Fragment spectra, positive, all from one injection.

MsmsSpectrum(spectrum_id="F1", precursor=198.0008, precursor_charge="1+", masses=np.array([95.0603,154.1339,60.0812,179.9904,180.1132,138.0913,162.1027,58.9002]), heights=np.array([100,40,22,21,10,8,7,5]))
Likely inorganic or metal-containing ion. A better scan would help confirm this. Observed at 0.3 min.

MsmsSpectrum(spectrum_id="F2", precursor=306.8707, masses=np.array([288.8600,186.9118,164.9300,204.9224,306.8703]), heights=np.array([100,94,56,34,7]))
Likely inorganic or metal-containing ion. Observed at 0.3 min.

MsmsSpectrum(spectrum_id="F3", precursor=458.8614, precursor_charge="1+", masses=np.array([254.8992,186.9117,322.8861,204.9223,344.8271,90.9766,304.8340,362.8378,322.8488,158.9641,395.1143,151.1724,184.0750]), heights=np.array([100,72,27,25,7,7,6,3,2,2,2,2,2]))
Likely inorganic or metal-containing ion. Observed at 0.3 min.

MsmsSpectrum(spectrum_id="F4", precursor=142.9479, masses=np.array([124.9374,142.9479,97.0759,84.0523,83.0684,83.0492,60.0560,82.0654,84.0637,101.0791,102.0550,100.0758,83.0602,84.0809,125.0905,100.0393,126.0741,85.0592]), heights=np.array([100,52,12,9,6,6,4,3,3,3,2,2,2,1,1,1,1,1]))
Precursor loses H2O to 124.9374. No confident formula. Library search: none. Observed at 0.3 min.

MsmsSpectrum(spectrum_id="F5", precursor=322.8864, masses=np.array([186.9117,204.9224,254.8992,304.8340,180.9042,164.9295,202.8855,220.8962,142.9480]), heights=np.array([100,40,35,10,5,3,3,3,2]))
Likely inorganic or metal-containing ion. Observed at 0.3 min.

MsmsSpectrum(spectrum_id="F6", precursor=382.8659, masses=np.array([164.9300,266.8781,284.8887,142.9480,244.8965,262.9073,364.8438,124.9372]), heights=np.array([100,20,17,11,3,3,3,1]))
Likely inorganic or metal-containing ion. Observed at 0.3 min.

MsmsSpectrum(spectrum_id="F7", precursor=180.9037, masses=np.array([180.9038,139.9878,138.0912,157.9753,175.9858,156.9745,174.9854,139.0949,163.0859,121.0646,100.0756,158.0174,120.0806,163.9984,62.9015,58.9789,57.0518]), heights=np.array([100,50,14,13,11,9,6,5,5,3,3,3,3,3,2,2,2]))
Likely inorganic or metal-containing ion. Observed at 0.4 min.

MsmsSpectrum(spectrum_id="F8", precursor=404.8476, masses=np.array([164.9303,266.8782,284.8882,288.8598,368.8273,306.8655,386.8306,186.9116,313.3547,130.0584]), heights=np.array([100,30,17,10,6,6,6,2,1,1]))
Likely inorganic or metal-containing ion. Observed at 0.4 min.

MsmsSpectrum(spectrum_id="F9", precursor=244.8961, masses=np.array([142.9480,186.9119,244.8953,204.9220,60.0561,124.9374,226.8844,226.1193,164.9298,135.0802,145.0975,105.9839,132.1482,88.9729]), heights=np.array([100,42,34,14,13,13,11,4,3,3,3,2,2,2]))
Likely inorganic or metal-containing ion. Observed at 0.4 min.

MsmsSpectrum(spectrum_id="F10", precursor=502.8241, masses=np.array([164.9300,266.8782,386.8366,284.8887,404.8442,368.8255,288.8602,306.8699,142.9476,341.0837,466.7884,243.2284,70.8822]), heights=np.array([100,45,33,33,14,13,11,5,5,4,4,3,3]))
Likely inorganic or metal-containing ion. Observed at 0.4 min.

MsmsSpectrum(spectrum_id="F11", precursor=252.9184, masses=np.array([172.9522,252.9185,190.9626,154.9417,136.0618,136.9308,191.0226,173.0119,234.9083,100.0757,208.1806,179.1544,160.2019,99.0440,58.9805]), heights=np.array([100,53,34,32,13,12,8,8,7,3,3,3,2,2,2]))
Likely inorganic or metal-containing ion. Observed at 0.4 min.

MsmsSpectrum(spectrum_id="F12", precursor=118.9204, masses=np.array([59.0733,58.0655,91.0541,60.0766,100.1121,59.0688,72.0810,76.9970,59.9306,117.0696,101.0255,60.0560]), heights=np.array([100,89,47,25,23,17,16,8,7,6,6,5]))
No confident formula. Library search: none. Observed at 0.5 min.

MsmsSpectrum(spectrum_id="F13", precursor=184.1442, precursor_charge="1+", masses=np.array([184.1448,142.1225,124.1120,166.0974,107.0854,60.0560,79.0544,96.0808,95.0854,178.9693,81.0699,124.0759,142.0863,125.0959,97.1011,166.1337,112.0507,82.0650,166.1593,85.0511,100.0757,72.0559,55.0547,114.0915,138.0661,138.1027,98.0713,68.0498]), heights=np.array([100,90,58,38,32,19,15,14,14,14,12,9,9,9,8,7,6,6,6,5,5,5,5,4,4,4,4,4]), ion=["C9H18N3O+ (precursor)","C8H16NO+","C8H14N+","","C8H11+","","C6H7+","C6H10N+","C7H11+","","C6H9+","C7H10NO+","","","C7H13+","C9H16N3+","C4H6N3O+","C5H8N+","","","C5H10NO+","","C4H7+","C6H12NO+","","C7H12N3+","C4H8N3+","C4H6N+"])
Likely formula C9H17N3O ([M+H]+, ion C9H18N3O+). Observed at 0.5 min.

MsmsSpectrum(spectrum_id="F14", precursor=192.0765, masses=np.array([192.0764,150.0661,149.0581,186.9284,146.0960,168.9185,122.0596,149.0839,120.0803,117.1513,53.0565,59.0347,56.0083]), heights=np.array([100,43,8,3,2,1,1,1,1,1,1,1,1]), ion=["C9H10N3O2+ (precursor)","C7H8N3O+","C7H7N3O+•","","","","","","","","","",""])
Likely formula C9H9N3O2 ([M+H]+, ion C9H10N3O2+). Observed at 0.5 min.
Candidates for C9H9N3O2 [M+H]+, with the chance of each: CC(=O)Cc1cnc2cc[nH]c(=O)n12 (in silico) 14%; N-(2-oxo-1,3-dihydrobenzimidazol-5-yl)acetamide, CC(=O)Nc1ccc2[nH]c(=O)[nH]c2c1 3%; not listed 83%

MsmsSpectrum(spectrum_id="F15", precursor=198.1234, precursor_charge="1+", masses=np.array([140.1068,182.1286,60.0560,158.1175,164.1181,95.0855,81.0699,126.0913,141.0909,123.0803,98.0963,165.1022,82.0652,168.1129,100.0756,122.0964,112.0758,97.1011,182.0921,176.9737,83.0492,150.1024,183.1127,123.0913,97.0648,112.1118,99.0803,85.0510]), heights=np.array([100,89,65,54,22,22,18,18,18,16,13,12,11,10,8,8,6,6,5,5,5,5,5,5,5,5,5,4]), ion=["C8H14NO+","","","C8H16NO2+","","C7H11+","C6H9+","C7H12NO+","C8H13O2+","C8H11O+","C6H12N+","","C5H8N+","C8H14N3O+","C5H10NO+","C8H12N+","C6H10NO+","C7H13+","C8H12N3O2+","","C5H7O+","C8H12N3+","","C7H11N2+","C6H9O+","C7H14N+","C6H11O+",""])
Ion formula probably C9H16N3O2+. Observed at 0.5 min.

MsmsSpectrum(spectrum_id="F16", precursor=167.0679, precursor_charge="1+", masses=np.array([167.0697,109.0647,107.0854,135.0549,125.0960,149.0963,123.0440,81.0699,79.0543,121.1011,121.0842,97.1011,152.0466,124.0518,150.0907,93.0699,106.0409,125.0591,131.0853,121.0649,123.0803,149.0232,107.0489,149.0595,97.0648,91.0541,78.0465,84.9598]), heights=np.array([100,20,16,13,13,11,9,7,6,5,5,4,4,4,4,4,4,4,3,3,3,3,3,3,2,2,2,2]), ion=["C9H11O3+ (precursor)","C7H9O+","","","","","C7H7O2+","C6H9+","C6H7+","","","","C8H8O3+•","C7H8O2+•","","C7H9+","C7H6O+•","C7H9O2+","","C8H9O+","C8H11O+","","C7H7O+","C9H9O2+","C6H9O+","C7H7+","C6H6+•",""])
Likely formula C9H10O3 ([M+H]+, ion C9H11O3+). Observed at 0.5 min.

MsmsSpectrum(spectrum_id="F17", precursor=256.1652, precursor_charge="1+", masses=np.array([256.1666,60.0560,178.1223,171.1206,98.0710,238.1555,196.1332,179.1069,142.1093,220.1449,94.0653,214.1445,224.1398,153.0922,215.0566,84.0560,238.1183,86.0714,86.0348,95.0493,56.0500,166.0989,171.1075,161.0958,170.1187,71.0494,156.1012,109.1024]), heights=np.array([100,44,17,15,11,11,10,7,6,6,6,6,5,5,5,5,5,5,4,4,3,3,3,3,3,2,2,2]), ion=["C12H22N3O3+ (precursor)","","C11H16NO+","","C4H8N3+","C12H20N3O2+","C11H18NO2+","C11H15O2+","","C12H18N3O+","C6H8N+","C11H20NO3+","C11H18N3O2+","","","C3H6N3+","","C3H8N3+","","C6H7O+","C3H6N+","","","C11H13O+","","C4H7O+","C8H14NO2+",""])
Ion formula probably C12H22N3O3+. Observed at 0.6 min.

MsmsSpectrum(spectrum_id="F18", precursor=100.0755, precursor_charge="1+", masses=np.array([100.0756,55.0183,72.0810,58.0292,72.0446,55.0547,56.0499,58.0656,82.0652]), heights=np.array([100,69,11,8,6,2,2,1,1]), ion=["C5H10NO+ (precursor)","C3H3O+","C4H10N+","C2H4NO+","C3H6NO+","","","",""])
Likely formula C5H9NO ([M+H]+, ion C5H10NO+). Observed at 0.6 min.
Candidates for C5H9NO [M+H]+, with the chance of each: N,N-dimethylprop-2-enamide, C=CC(=O)N(C)C 24%; not listed 76%

MsmsSpectrum(spectrum_id="F19", precursor=268.1652, precursor_charge="1+", masses=np.array([86.0713,268.1655,100.0868,183.1013,60.0560,165.0904,194.0808,250.1552,151.0748,123.0802,125.0597,136.0613,58.0655,208.1331,191.1066,137.0959,173.0963,169.0858,226.1432,210.1341,101.0596,147.0804,209.0809,162.0553,145.1012,124.0869,177.0538,209.1155]), heights=np.array([100,93,67,42,29,27,21,15,14,12,12,9,9,9,9,7,7,7,6,6,6,5,5,5,4,4,4,4]), ion=["C3H8N3+","C13H22N3O3+ (precursor)","C4H10N3+","C10H15O3+","","C10H13O2+","C10H12NO3+","C13H20N3O2+","C9H11O2+","C8H11O+","C7H9O2+","","C3H8N+","C12H18NO2+","C12H15O2+","C9H13O+","C12H13O+","C9H13O3+","C12H20NO3+","","C5H9O2+","C10H11O+","","","C11H13+","C6H10N3+","",""])
Likely formula C13H21N3O3 ([M+H]+, ion C13H22N3O3+). A better scan would help confirm this. Observed at 0.6 min.

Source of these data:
Source given for the study: environmental samples
Mass spectrometer: Q Exactive
Method: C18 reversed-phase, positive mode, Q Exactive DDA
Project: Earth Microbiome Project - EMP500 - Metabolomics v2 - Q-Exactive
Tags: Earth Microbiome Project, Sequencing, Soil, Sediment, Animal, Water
